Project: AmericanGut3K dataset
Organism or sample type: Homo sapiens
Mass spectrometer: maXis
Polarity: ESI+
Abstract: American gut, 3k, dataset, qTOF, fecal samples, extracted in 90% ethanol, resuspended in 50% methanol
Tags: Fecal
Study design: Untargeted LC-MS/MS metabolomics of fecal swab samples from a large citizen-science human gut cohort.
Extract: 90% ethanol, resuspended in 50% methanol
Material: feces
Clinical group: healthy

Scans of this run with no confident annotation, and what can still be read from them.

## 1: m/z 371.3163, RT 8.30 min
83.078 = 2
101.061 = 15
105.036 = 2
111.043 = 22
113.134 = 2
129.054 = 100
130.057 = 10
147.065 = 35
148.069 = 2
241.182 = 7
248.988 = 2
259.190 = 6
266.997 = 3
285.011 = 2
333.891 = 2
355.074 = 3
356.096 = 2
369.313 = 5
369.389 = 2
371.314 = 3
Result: Ion formula C22H43O4+; adduct and structure open. A better scan would help confirm this.
Assigned peaks: m/z 111.043 C6H7O2+ | m/z 129.054 C6H9O3+ | m/z 147.065 C6H11O4+ | m/z 259.190 C14H27O4+ | m/z 371.314 C22H43O4+ (precursor)

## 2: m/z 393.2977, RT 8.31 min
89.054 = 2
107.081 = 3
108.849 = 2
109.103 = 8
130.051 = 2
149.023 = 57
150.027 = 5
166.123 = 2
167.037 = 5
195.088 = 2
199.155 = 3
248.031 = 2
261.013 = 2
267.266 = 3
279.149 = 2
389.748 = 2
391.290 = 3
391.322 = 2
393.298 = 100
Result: Tentative composition C24H41O4+. A better scan would help confirm this.
Assigned peaks: m/z 149.023 C8H5O3+ | m/z 393.298 C24H41O4+ (precursor)

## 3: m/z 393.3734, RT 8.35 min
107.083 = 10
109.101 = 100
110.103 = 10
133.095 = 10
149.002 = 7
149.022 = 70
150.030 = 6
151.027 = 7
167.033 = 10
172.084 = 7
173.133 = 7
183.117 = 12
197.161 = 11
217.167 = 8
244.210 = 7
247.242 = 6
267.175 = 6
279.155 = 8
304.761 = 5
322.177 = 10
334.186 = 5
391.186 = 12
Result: Tentative composition C26H49O2+. A better scan would help confirm this.

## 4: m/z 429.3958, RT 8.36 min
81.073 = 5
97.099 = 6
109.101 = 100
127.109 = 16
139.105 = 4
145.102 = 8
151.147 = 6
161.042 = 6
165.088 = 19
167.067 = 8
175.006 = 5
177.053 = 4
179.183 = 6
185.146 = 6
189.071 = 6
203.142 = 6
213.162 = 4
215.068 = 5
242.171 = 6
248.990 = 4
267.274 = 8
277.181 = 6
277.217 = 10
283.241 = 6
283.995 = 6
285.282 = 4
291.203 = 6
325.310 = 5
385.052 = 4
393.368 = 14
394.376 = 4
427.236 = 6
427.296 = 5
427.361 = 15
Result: Tentative composition C26H53O4+. A better scan would help confirm this.
Assigned peaks: m/z 109.101 C8H13+ | m/z 145.102 C11H13+ | m/z 151.147 C11H19+ | m/z 325.310 C21H41O2+

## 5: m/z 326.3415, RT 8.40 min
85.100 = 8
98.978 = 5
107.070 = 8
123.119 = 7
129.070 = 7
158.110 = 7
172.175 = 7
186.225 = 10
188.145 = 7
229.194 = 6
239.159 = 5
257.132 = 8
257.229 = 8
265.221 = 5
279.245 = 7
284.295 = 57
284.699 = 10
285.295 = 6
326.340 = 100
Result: Tentative composition C21H44NO+.

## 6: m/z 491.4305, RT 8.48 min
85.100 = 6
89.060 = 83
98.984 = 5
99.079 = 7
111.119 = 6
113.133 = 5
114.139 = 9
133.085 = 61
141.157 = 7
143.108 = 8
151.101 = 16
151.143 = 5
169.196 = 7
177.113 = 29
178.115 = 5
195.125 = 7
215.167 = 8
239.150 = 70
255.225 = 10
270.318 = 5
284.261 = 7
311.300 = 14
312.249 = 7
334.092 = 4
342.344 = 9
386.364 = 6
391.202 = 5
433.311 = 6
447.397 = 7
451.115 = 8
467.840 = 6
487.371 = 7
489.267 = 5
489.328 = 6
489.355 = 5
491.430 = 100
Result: Likely formula C28H58O6 ([M+H]+, ion C28H59O6+). Class: Organooxygen compounds.
Assigned peaks: m/z 85.100 C6H13+ | m/z 169.196 C12H25+ | m/z 239.150 C10H23O6+ | m/z 491.430 C28H59O6+ (precursor)
Ranked candidates for C28H58O6 [M+H]+: 2-[2-[2-[2-(2-octadecoxyethoxy)ethoxy]ethoxy]ethoxy]ethanol, CCCCCCCCCCCCCCCCCCOCCOCCOCCOCCOCCO: 46% | not listed: 54%

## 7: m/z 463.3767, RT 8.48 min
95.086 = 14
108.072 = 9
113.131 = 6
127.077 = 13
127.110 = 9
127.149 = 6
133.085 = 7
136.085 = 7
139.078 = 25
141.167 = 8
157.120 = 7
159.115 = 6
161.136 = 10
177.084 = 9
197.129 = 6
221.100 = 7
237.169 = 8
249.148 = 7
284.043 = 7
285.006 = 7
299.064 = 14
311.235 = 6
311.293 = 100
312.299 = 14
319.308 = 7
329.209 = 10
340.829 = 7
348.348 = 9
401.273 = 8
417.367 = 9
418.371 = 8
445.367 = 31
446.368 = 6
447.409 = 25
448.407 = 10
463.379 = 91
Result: Tentative composition C29H51O4+.
Assigned peaks: m/z 95.086 C7H11+ | m/z 127.149 C9H19+ | m/z 249.148 C15H21O3+ | m/z 311.293 C20H39O2+ | m/z 445.367 C29H49O3+ (H2O lost) | m/z 463.379 C29H51O4+ (precursor)

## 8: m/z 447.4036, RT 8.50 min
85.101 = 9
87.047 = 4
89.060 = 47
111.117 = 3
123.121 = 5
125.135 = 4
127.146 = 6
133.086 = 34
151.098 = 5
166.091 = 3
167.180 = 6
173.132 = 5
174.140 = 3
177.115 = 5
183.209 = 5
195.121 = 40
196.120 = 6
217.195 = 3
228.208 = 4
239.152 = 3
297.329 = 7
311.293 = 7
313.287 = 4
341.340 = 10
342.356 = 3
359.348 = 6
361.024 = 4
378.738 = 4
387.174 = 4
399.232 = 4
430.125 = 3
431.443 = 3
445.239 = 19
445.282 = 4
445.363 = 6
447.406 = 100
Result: Tentative composition C26H55O5+.
Assigned peaks: m/z 85.101 C6H13+ | m/z 111.117 C8H15+ | m/z 167.180 C12H23+ | m/z 173.132 C13H17+ | m/z 183.209 C13H27+ | m/z 195.121 C8H19O5+ | m/z 217.195 C16H25+ | m/z 341.340 C22H45O2+ | m/z 447.406 C26H55O5+ (precursor)
Ranked candidates for C26H54O5 [M+H]+: 2-[2-[2-(2-octadecoxyethoxy)ethoxy]ethoxy]ethanol, CCCCCCCCCCCCCCCCCCOCCOCCOCCOCCO: 29% | not listed: 71%

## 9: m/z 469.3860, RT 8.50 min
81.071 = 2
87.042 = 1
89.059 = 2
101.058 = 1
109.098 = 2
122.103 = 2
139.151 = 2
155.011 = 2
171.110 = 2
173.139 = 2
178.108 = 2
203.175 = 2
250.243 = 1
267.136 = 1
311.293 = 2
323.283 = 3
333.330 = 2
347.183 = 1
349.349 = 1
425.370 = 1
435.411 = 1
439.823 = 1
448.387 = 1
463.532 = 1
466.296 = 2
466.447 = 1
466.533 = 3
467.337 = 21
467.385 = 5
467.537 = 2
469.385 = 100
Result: Tentative composition C26H54NaO5+. Another ion of the same compound would help confirm this.

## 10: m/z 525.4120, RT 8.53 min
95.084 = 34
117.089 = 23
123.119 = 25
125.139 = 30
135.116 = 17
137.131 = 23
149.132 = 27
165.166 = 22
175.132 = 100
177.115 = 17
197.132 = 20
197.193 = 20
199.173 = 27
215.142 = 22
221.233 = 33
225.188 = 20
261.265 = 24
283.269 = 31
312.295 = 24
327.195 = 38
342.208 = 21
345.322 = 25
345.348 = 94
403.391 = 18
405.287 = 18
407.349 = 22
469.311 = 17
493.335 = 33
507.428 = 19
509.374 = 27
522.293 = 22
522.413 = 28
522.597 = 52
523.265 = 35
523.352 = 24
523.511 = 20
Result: Precursor loses C6H12O6 to 345.348. Fragments with one fitting formula: 149.132 C11H17+, 135.116 C10H15+.

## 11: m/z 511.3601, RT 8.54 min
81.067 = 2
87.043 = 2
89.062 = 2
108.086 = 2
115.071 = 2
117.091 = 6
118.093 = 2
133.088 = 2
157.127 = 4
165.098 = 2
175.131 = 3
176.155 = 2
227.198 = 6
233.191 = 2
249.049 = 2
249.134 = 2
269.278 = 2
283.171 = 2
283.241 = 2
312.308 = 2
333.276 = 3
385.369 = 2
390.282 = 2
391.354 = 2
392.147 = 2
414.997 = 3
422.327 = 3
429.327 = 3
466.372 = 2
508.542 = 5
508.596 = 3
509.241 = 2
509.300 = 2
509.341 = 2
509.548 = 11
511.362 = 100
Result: Tentative composition C27H52NaO7+. Another ion of the same compound would help confirm this.

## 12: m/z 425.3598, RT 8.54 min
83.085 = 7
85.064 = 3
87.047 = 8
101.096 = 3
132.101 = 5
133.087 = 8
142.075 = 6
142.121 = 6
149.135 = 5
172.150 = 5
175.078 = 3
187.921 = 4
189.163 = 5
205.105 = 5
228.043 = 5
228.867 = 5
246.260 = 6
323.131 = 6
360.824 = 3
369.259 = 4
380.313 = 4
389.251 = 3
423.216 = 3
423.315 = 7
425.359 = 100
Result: Tentative composition C26H49O4+. A better scan would help confirm this.

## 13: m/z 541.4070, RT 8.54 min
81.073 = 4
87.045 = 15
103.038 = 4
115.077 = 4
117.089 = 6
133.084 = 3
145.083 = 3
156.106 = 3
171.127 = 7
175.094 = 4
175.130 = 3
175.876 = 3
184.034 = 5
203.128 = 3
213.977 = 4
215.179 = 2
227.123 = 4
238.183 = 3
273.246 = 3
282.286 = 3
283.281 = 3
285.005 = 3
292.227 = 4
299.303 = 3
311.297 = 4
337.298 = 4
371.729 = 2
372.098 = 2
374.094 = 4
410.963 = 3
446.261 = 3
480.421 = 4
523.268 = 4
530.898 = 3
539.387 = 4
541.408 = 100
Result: Fragments with one fitting formula: 103.038 C4H7O3+, 87.045 C4H7O2+.

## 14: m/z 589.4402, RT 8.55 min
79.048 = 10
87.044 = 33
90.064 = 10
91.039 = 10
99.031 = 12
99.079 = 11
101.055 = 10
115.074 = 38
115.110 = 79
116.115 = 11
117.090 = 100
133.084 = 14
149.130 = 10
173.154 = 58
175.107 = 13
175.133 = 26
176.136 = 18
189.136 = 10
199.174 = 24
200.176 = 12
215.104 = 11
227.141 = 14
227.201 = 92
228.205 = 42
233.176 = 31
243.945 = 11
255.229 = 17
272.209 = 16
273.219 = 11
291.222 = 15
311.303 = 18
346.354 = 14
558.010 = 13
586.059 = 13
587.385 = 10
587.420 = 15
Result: Fragments with one fitting formula: 173.154 C10H21O2+, 91.039 C3H7O3+, 87.044 C4H7O2+.

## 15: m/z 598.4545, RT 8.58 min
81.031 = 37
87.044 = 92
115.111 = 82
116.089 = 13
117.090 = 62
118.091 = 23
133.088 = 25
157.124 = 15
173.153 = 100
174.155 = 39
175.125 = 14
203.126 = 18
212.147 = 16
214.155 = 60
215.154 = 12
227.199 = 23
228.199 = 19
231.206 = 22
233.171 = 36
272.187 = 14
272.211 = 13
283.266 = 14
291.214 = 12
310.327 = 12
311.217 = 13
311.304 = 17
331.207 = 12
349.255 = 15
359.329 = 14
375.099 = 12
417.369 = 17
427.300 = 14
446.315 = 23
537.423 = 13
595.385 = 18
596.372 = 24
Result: Tentative composition C30H64NO10+. A better scan would help confirm this.
